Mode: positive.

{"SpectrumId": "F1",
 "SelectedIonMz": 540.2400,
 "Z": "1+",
 "ms2": [[283.169, 100, "C19H23O2+"], [347.185, 45, "C20H27O5+"], [301.179, 35, "C19H25O3+"], [329.174, 19, "C20H25O4+"], [191.107, 16, "C12H15O2+"], [459.201, 13, "C25H31O8+ (CH7NO3 lost)"], [133.065, 13, "C9H9O+"], [241.122, 9, "C16H17O2+"], [243.138, 7, "C16H19O2+"], [209.117, 7, "C12H17O3+"]]}
Result: Best ion formula, uncertain: C26H38NO11+. Confidence 0.70. It comes off at 4.1 min.

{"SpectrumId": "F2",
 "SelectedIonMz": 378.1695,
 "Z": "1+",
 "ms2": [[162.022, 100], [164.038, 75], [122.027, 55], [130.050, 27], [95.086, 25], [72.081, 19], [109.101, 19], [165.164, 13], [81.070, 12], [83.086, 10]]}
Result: Tentative formulas, best first: C15H28N3O6S+ 0.40. Fragments with one fitting formula: 165.164 C12H21+, 130.050 C5H8NO3+, 109.101 C8H13+, 95.086 C7H11+, 83.086 C6H11+, 81.070 C6H9+, 72.081 C4H10N+. It comes off at 4.1 min.

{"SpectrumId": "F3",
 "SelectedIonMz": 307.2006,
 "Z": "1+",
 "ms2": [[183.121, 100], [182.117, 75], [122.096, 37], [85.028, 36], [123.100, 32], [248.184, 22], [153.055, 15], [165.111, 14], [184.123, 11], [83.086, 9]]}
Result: Fragments with one fitting formula: 153.055 C8H9O3+, 122.096 C8H12N+, 85.028 C4H5O2+, 83.086 C6H11+. It comes off at 4.1 min.

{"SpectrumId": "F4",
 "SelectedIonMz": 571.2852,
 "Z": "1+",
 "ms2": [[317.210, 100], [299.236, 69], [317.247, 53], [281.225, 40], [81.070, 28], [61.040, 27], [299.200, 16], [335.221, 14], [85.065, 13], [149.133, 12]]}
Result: Tentative formulas, best first: C27H43N2O11+ 0.32. Fragments with one fitting formula: 149.133 C11H17+, 85.065 C5H9O+, 81.070 C6H9+. It comes off at 4.1 min.

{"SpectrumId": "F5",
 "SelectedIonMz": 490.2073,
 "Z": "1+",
 "ms2": [[229.086, 100, "C14H13O3+"], [112.076, 57, "C6H10NO+"], [314.174, 44, "C19H24NO3+"], [169.065, 31, "C12H9O+"], [201.091, 14, "C13H13O2+"], [197.060, 14, "C13H9O2+"], [61.040, 13], [69.070, 13, "C5H9+"], [86.097, 10, "C5H12N+"], [84.081, 8, "C5H10N+"]]}
Result: C25H32NO9+; most likely C25H31NO9 as [M+H]+. No structure assigned. Confidence 0.86. It comes off at 4.1 min.
Possible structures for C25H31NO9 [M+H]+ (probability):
COc1cc(C=CC=CC=CC(=O)N2CCCCC2)ccc1OC1OC(C(=O)O)C(O)C(O)C1O (in silico) (0.15)
none of these (0.85)

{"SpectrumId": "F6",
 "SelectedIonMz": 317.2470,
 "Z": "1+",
 "ms2": [[130.050, 100], [85.028, 81, "C4H5O2+"], [81.070, 35, "C6H9+"], [86.032, 35], [84.044, 29], [95.085, 28, "C7H11+"], [317.245, 26, "precursor"], [93.070, 22, "C7H9+"], [163.148, 20, "C12H19+"], [123.117, 19, "C9H15+"]]}
Result: C21H33O2+; most likely C21H32O2 as [M+H]+. No structure assigned. Confidence 0.77. It comes off at 4.1 min.

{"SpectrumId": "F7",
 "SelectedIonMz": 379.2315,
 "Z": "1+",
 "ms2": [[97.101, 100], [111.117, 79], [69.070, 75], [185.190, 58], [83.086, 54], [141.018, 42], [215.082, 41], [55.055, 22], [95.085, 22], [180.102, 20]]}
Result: Tentative formulas, best first: C18H35O8+ 0.39. Fragments with one fitting formula: 111.117 C8H15+, 97.101 C7H13+, 95.085 C7H11+, 83.086 C6H11+, 69.070 C5H9+, 55.055 C4H7+. It comes off at 4.1 min.

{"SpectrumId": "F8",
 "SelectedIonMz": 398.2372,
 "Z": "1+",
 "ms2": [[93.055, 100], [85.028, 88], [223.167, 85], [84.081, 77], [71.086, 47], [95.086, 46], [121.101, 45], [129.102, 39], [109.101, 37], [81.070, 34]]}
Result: Fragments with one fitting formula: 129.102 C6H13N2O+, 121.101 C9H13+, 109.101 C8H13+, 95.086 C7H11+, 93.055 C3H9O3+, 85.028 C4H5O2+, 84.081 C5H10N+, 81.070 C6H9+, 71.086 C5H11+. Possible markers: 84.081 (lysine or pipecolate immonium). It comes off at 4.1 min.

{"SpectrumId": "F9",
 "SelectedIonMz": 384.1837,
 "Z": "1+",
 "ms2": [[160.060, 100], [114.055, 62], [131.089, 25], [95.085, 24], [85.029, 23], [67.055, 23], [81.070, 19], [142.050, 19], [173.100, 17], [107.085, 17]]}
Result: Tentative formulas, best first: C19H30NO5S+ 0.84. The first would be C19H29NO5S as [M+H]+. If C19H30NO5S+: fragments: 173.100 C9H17OS+, 160.060 C6H10NO4+, 142.050 C6H8NO3+, 131.089 C7H15S+, 114.055 C5H8NO2+, 107.085 C8H11+, 95.085 C7H11+, 85.029 C4H5O2+, 81.070 C6H9+, 67.055 C5H7+. It comes off at 4.2 min.

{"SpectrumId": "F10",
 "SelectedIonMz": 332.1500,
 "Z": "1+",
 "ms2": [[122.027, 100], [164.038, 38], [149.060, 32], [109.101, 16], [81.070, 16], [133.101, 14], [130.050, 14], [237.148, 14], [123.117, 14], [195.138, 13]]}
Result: Fragments with one fitting formula: 133.101 C10H13+, 130.050 C5H8NO3+, 123.117 C9H15+, 109.101 C8H13+, 81.070 C6H9+. It comes off at 4.2 min.

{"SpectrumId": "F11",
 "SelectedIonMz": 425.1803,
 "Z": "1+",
 "ms2": [[93.070, 100, "C7H9+"], [121.101, 90, "C9H13+"], [121.065, 71, "C8H9O+"], [231.138, 63, "C15H19O2+"], [163.148, 60, "C12H19+"], [114.066, 58], [175.148, 48, "C13H19+"], [175.075, 40, "C11H11O2+"], [107.085, 40, "C8H11+"], [81.070, 39, "C6H9+"]]}
Result: Best ion formula, uncertain: C21H29O9+. Confidence 0.89. It comes off at 4.2 min.

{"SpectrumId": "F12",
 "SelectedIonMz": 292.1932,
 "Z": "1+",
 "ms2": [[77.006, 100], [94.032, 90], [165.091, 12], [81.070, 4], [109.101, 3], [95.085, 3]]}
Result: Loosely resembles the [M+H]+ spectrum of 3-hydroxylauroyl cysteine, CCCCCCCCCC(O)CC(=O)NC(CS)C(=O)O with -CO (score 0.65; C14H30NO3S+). Tentative formulas, best first: C14H30NO3S+ 0.57. The first would be C14H29NO3S as [M+H]+. If C14H30NO3S+: peaks explained: 94.032 C2H8NOS+, 81.070 C6H9+, 77.006 C2H5OS+. It comes off at 4.2 min.

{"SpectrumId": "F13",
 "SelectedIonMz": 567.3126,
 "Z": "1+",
 "ms2": [[173.117, 100, "C9H17O3+"], [295.226, 33, "C18H31O3+"], [109.101, 28, "C8H13+"], [155.107, 26, "C9H15O2+"], [277.216, 24, "C18H29O2+"], [81.070, 12, "C6H9+"], [67.055, 11, "C5H7+"], [355.264, 8, "C24H35O2+"], [95.085, 6, "C7H11+"], [61.040, 6]]}
Result: Best ion formula, uncertain: C30H47O10+. A better scan would help confirm this. Confidence 0.72. It comes off at 4.2 min.

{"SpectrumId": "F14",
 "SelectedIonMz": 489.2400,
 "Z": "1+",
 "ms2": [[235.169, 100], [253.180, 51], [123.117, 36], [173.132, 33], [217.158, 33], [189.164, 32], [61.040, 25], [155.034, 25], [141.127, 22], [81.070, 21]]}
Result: Tentative formulas, best first: C17H37N4O12+ 0.23. Fragments with one fitting formula: 173.132 C13H17+, 141.127 C9H17O+, 123.117 C9H15+, 81.070 C6H9+. It comes off at 4.2 min.

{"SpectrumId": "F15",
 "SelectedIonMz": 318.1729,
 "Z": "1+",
 "ms2": [[85.028, 100, "C4H5O2+"], [95.086, 75, "C7H11+"], [169.105, 66, "C10H17S+"], [81.070, 66, "C6H9+"], [229.126, 47, "C12H21O2S+ (C3H7NO2 lost)"], [69.070, 47, "C5H9+"], [86.032, 43], [161.132, 42, "C12H17+"], [88.040, 37, "C3H6NO2+"], [135.116, 34, "C10H15+"]]}
Result: C15H28NO4S+; most likely C15H27NO4S as [M+H]+. No structure assigned. Class: Carboxylic acids and derivatives. Confidence 0.73. It comes off at 4.3 min.
Possible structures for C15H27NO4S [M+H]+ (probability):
CCCCCCC=CCC(CC(=O)O)SCC(N)C(=O)O (in silico) (0.05)
CCCCCCCC1CC(SCC(N)C(=O)O)CC(=O)O1 (in silico) (0.05)
none of these (0.90)

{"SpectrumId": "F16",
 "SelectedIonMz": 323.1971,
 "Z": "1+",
 "ms2": [[188.070, 100], [130.050, 99, "C5H8NO3+"], [177.127, 88, "C12H17O+"], [159.092, 76, "C10H11N2+"], [93.070, 69, "C7H9+"], [81.070, 52, "C6H9+"], [99.044, 51, "C5H7O2+"], [147.076, 48, "C5H11N2O3+"], [114.066, 43], [91.054, 42, "C7H7+"]]}
Result: C17H27N2O4+; most likely C17H26N2O4 as [M+H]+. No structure assigned. Confidence 0.79. It comes off at 4.3 min.

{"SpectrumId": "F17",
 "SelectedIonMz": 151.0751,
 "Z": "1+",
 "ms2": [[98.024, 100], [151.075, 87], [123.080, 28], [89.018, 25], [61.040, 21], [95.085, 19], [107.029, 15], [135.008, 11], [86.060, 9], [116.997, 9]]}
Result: Ion formula C9H11O2+; adduct and structure open. May be an in-source fragment. Much of the strong signal is not assigned to this ion. It comes off at 4.3 min.

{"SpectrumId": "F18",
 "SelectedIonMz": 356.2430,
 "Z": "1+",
 "ms2": [[153.127, 100, "C10H17O+"], [356.243, 74, "precursor"], [85.028, 19, "C4H5O2+"], [135.117, 13, "C10H15+"], [60.081, 12, "C3H10N+"], [93.070, 9, "C7H9+"], [107.085, 8, "C8H11+"], [79.054, 8, "C6H7+"], [67.055, 7, "C5H7+"], [81.070, 7, "C6H9+"]]}
Result: C19H34NO5+; most likely C19H33NO5 as [M+H]+. No structure assigned. Confidence 0.81. It comes off at 4.3 min.

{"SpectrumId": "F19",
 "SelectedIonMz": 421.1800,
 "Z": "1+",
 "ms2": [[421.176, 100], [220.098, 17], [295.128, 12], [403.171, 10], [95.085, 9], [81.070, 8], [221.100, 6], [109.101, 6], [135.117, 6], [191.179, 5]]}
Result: Precursor loses H2O to 403.171. Fragments with one fitting formula: 135.117 C10H15+, 109.101 C8H13+, 95.085 C7H11+, 81.070 C6H9+. It comes off at 4.3 min.

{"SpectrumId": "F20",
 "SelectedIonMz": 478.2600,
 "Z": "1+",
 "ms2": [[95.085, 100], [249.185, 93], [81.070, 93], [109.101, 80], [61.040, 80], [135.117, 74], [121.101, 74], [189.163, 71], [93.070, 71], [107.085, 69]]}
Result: Tentative formulas, best first: C26H40NO5S+ 0.19; C29H36NO5+ 0.18. Fragments with one fitting formula: 135.117 C10H15+, 121.101 C9H13+, 109.101 C8H13+, 107.085 C8H11+, 95.085 C7H11+, 93.070 C7H9+, 81.070 C6H9+. It comes off at 4.3 min.

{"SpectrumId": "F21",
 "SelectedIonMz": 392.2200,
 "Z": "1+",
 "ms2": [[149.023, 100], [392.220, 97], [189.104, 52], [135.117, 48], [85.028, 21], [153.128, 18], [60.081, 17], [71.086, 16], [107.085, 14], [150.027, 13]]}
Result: Fragments with one fitting formula: 153.128 C10H17O+, 135.117 C10H15+, 107.085 C8H11+, 85.028 C4H5O2+, 71.086 C5H11+, 60.081 C3H10N+. Possible markers: 85.028 (the acylcarnitine marker). It comes off at 4.3 min.

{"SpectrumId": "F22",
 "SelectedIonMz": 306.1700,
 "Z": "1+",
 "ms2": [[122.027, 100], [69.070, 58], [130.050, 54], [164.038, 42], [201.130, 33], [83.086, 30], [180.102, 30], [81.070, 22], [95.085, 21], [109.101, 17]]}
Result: Fragments with one fitting formula: 130.050 C5H8NO3+, 109.101 C8H13+, 95.085 C7H11+, 83.086 C6H11+, 81.070 C6H9+, 69.070 C5H9+. It comes off at 4.3 min.

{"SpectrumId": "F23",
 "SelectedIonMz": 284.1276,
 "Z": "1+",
 "ms2": [[85.028, 100, "C4H5O2+"], [120.081, 92, "C8H10N+"], [224.201, 61], [95.086, 52, "C7H11+"], [81.070, 46, "C6H9+"], [166.086, 35, "C9H12NO2+"], [107.085, 32, "C8H11+"], [91.054, 30, "C7H7+"], [93.070, 27, "C7H9+"], [199.079, 25]]}
Result: [M+H]+ of C17H17NO3; best candidate, uncertain: O=C(Cc1ccccc1)NC(Cc1ccccc1)C(=O)O. Confidence 0.54. It comes off at 4.3 min.
Possible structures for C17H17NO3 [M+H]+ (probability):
O=C(Cc1ccccc1)NC(Cc1ccccc1)C(=O)O (0.54)
CC=CC=CC=CC(=O)NC(=Cc1ccccc1)C(=O)O (in silico) (0.03)
none of these (0.43)

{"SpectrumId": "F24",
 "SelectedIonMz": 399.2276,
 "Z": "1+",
 "ms2": [[168.102, 100, "C9H14NO2+"], [293.186, 35, "C16H25N2O3+"], [107.049, 31, "C7H7O+"], [108.081, 16, "C7H10N+"], [150.091, 13, "C9H12NO+"], [275.175, 12, "C16H23N2O2+"], [274.143, 12, "C16H20NO3+"], [85.028, 6, "C4H5O2+"], [95.085, 5, "C7H11+"], [169.106, 4]]}
Result: C23H31N2O4+; most likely C23H30N2O4 as [M+H]+. No structure assigned. Confidence 0.84. It comes off at 4.3 min.

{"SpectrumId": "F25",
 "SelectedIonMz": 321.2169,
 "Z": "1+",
 "ms2": [[196.133, 100, "C11H18NO2+"], [136.112, 29, "C9H14N+"], [261.196, 15, "C16H25N2O+ (C2H4O2 lost)"], [95.086, 13, "C7H11+"], [81.070, 11, "C6H9+"], [109.101, 11, "C8H13+"], [178.122, 10, "C11H16NO+"], [83.086, 10, "C6H11+"], [183.175, 9, "C12H23O+"], [321.214, 8, "precursor"]]}
Result: Best ion formula, uncertain: C18H29N2O3+. A better scan would help confirm this. Confidence 0.79. It comes off at 4.3 min.

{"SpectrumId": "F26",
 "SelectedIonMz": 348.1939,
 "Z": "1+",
 "ms2": [[85.029, 100, "C4H5O2+"], [348.192, 39, "precursor"], [60.081, 10, "C3H10N+"], [81.070, 8, "C6H9+"], [312.217, 7], [123.117, 7, "C9H15+"], [289.119, 7, "C15H17N2O4+ (C3H9N lost)"], [95.086, 6, "C7H11+"], [144.102, 4, "C7H14NO2+"], [109.101, 4]]}
Result: Best ion formula, uncertain: C18H26N3O4+. Confidence 0.65. It comes off at 4.3 min.

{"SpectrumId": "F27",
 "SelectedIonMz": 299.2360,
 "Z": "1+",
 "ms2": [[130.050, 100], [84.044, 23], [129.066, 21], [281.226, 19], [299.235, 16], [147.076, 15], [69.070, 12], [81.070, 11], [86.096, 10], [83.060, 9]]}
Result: Ion formula C21H31O+; adduct and structure open. Another ion of the same compound would help confirm this. Much of the strong signal is not assigned to this ion. It comes off at 4.4 min.

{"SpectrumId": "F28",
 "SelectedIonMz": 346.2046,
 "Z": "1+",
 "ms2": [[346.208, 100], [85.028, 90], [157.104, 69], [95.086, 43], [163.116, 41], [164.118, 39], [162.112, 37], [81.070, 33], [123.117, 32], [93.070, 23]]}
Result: Tentative formulas, best first: C17H32NO4S+ 0.63. The first would be C17H31NO4S as [M+H]+. If C17H32NO4S+: fragment formulas: 163.116 C8H19OS+, 162.112 C7H16NO3+, 157.104 C9H17S+, 123.117 C9H15+, 95.086 C7H11+, 93.070 C7H9+, 85.028 C4H5O2+, 81.070 C6H9+. It comes off at 4.4 min.

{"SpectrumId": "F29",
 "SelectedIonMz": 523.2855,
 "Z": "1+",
 "ms2": [[251.200, 100, "C16H27O2+"], [233.190, 48, "C16H25O+"], [81.070, 48, "C6H9+"], [205.195, 47, "C15H25+"], [269.211, 47, "C16H29O3+"], [95.085, 42, "C7H11+"], [135.117, 36, "C10H15+"], [109.101, 34, "C8H13+"], [121.101, 34, "C9H13+"], [123.117, 27, "C9H15+"]]}
Result: C23H43N2O11+; most likely C23H39NO11 as [M+NH4]+. No structure assigned. Confidence 0.77. It comes off at 4.4 min.

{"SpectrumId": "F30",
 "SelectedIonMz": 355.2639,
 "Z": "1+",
 "ms2": [[355.263, 100, "precursor"], [162.112, 94], [81.070, 52, "C6H9+"], [159.117, 51, "C12H15+"], [133.101, 41, "C10H13+"], [145.101, 36, "C11H13+"], [95.086, 33, "C7H11+"], [147.117, 33, "C11H15+"], [85.029, 24, "C4H5O2+"], [107.086, 24, "C8H11+"]]}
Result: Best ion formula, uncertain: C24H35O2+. Confidence 0.79. It comes off at 4.4 min.

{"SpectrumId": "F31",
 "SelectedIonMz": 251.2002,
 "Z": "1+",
 "ms2": [[209.117, 100], [95.085, 36, "C7H11+"], [81.070, 31, "C6H9+"], [67.055, 21, "C5H7+"], [109.101, 18, "C8H13+"], [121.101, 17, "C9H13+"], [135.117, 17, "C10H15+"], [251.200, 16, "precursor"], [215.179, 16, "C16H23+ (2 H2O lost)"], [107.085, 15, "C8H11+"]]}
Result: Ion formula C16H27O2+; adduct and structure open. Confidence 1.00. It comes off at 4.4 min.

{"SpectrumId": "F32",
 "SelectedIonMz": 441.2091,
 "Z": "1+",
 "ms2": [[265.177, 100, "C14H26NaO3+"], [114.066, 26], [95.085, 13, "C7H11+"], [109.101, 8, "C8H13+"], [247.169, 8, "C16H23O2+"], [266.181, 8], [386.312, 7], [81.070, 7, "C6H9+"], [441.213, 6, "precursor"], [112.076, 6]]}
Result: C20H34NaO9+; most likely C20H34O9 as [M+Na]+. No structure assigned. A better scan would help confirm this. Confidence 0.87. It comes off at 4.4 min.

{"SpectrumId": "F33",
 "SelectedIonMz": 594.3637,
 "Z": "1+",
 "ms2": [[126.055, 100, "C6H8NO2+"], [204.087, 95, "C8H14NO5+"], [138.055, 52, "C7H8NO2+"], [84.044, 25, "C4H6NO+"], [168.065, 22, "C8H10NO3+"], [186.076, 20, "C8H12NO4+"], [144.065, 13, "C6H10NO3+"], [159.117, 4, "C12H15+"], [98.060, 4], [355.263, 4]]}
Result: [M+H]+ of C32H51NO9; a weak lead is CC(=O)NC1C(OC2C=C3CC(O)CCC3(C)C3CCC4(C)C(C(C)CCC(=O)O)CCC4C23)OC(CO)C(O)C1O or something close to it. Confidence 0.51. It comes off at 4.4 min.
Possible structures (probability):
CC(=O)NC1C(OC2C=C3CC(O)CCC3(C)C3CCC4(C)C(C(C)CCC(=O)O)CCC4C23)OC(CO)C(O)C1O as [M+H]+ (0.34)
CC(=O)NC1C(OC2CCC3(C)C(C2)C(O)C(O)C2C4CCC(C(C)CCC(=O)O)C4(C)CCC23)OC(CO)C(O)C1O as [M+H-H2O]+ (0.08)
none of these (0.58)

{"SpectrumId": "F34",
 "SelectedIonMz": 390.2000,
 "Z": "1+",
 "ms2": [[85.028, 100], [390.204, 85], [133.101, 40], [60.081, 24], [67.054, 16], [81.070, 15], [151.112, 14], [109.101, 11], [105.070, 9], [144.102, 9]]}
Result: Tentative formulas, best first: C18H29N3NaO5+ 0.09. Fragments with one fitting formula: 151.112 C10H15O+, 144.102 C7H14NO2+, 133.101 C10H13+, 109.101 C8H13+, 105.070 C8H9+, 85.028 C4H5O2+, 81.070 C6H9+, 67.054 C5H7+, 60.081 C3H10N+. Possible markers: 85.028 (the acylcarnitine marker). It comes off at 4.5 min.

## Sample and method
Sample origin: Homo sapiens
MS platform: Q Exactive
Preparation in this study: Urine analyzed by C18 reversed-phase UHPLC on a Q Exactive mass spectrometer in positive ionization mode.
Material: urine
Clinical group: healthy
Method: C18 RP-UHPLC positive mode, Q Exactive
Dataset: SEED Grants - - Urine
